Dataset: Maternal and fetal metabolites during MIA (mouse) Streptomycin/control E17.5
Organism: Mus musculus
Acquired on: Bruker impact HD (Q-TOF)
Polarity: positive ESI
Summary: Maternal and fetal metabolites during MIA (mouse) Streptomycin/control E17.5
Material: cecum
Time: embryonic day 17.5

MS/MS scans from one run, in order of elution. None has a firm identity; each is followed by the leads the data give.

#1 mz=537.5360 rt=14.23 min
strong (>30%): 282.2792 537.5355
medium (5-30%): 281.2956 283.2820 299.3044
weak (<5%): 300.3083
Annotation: [M+H]+ of C34H68N2O2; a weak lead is N-[2-(hexadecanoylamino)ethyl]hexadecanamide, CCCCCCCCCCCCCCCC(=O)NCCNC(=O)CCCCCCCCCCCCCCC or something close to it. Class: Fatty Acyls.
Candidates for C34H68N2O2 [M+H]+, with the chance of each: N-[2-(hexadecanoylamino)ethyl]hexadecanamide, CCCCCCCCCCCCCCCC(=O)NCCNC(=O)CCCCCCCCCCCCCCC (0.40); other (0.60)

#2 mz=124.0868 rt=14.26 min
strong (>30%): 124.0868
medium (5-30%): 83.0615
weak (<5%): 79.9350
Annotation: Ion formula C6H10N3+; adduct and structure open. A better scan would help confirm this.

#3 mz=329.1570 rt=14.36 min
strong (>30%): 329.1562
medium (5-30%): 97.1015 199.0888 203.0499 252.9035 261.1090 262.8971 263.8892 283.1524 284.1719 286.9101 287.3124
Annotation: Losses from the precursor: CH2O2 to 283.1524. Small ions: 97.1015 C7H13+.

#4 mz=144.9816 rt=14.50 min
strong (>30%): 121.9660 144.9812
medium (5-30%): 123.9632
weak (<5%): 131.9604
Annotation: Reads as inorganic or metal-containing ion.

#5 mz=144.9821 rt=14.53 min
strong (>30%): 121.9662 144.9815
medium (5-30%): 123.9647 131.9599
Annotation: Reads as inorganic or metal-containing ion.

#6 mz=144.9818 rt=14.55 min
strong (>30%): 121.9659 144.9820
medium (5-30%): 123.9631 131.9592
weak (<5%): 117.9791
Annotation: Reads as inorganic or metal-containing ion.

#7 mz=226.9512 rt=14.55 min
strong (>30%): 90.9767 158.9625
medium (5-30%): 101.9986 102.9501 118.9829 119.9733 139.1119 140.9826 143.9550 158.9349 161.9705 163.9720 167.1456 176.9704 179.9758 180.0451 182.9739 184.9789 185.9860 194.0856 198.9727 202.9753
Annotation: Reads as inorganic or metal-containing ion.

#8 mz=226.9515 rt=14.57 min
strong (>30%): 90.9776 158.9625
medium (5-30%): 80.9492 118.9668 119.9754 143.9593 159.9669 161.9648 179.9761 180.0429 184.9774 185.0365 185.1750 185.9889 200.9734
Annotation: Reads as inorganic or metal-containing ion.

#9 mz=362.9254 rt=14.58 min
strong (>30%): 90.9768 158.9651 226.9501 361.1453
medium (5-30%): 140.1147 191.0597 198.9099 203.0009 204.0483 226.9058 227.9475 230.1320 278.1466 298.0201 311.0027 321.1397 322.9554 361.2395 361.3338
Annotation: Reads as inorganic or metal-containing ion.

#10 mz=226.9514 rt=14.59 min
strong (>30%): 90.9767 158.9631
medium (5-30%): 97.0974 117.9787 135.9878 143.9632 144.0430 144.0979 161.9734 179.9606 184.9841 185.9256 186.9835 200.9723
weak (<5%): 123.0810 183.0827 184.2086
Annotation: Reads as inorganic or metal-containing ion.

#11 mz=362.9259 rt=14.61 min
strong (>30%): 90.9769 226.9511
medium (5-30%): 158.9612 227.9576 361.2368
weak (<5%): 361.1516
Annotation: Reads as inorganic or metal-containing ion.

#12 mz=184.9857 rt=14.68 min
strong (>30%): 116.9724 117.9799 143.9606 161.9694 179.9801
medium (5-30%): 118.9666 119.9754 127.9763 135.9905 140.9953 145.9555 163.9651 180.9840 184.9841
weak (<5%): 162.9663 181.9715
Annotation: Reads as inorganic or metal-containing ion.

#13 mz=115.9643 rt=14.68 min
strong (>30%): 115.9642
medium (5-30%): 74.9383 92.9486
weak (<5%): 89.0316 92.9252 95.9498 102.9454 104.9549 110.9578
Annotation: Reads as inorganic or metal-containing ion.

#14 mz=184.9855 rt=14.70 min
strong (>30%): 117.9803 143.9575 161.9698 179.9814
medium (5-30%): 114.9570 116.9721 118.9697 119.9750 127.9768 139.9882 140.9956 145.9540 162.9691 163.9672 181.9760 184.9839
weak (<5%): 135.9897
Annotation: Reads as inorganic or metal-containing ion.

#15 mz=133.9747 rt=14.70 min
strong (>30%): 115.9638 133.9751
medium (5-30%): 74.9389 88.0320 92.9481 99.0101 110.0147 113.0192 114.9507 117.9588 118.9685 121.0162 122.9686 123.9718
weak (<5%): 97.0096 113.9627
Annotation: Reads as inorganic or metal-containing ion.

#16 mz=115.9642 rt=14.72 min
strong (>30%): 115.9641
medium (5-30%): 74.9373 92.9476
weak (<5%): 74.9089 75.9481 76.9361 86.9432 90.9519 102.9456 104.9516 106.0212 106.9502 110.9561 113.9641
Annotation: Reads as inorganic or metal-containing ion.

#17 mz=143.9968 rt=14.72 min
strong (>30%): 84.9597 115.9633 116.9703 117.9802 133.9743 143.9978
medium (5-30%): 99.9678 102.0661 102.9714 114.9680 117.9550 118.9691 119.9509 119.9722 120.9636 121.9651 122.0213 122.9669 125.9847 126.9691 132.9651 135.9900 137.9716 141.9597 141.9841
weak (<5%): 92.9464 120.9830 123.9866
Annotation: Reads as inorganic or metal-containing ion.

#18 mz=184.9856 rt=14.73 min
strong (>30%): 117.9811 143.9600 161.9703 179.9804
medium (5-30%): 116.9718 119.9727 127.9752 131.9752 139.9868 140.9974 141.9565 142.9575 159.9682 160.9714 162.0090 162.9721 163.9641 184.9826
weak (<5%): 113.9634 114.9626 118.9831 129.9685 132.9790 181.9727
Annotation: Reads as inorganic or metal-containing ion.

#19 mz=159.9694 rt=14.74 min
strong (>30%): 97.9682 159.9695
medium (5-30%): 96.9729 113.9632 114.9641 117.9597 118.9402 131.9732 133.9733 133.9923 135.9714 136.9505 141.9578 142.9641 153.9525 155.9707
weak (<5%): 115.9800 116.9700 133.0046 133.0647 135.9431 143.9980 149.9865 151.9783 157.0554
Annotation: Reads as inorganic or metal-containing ion.
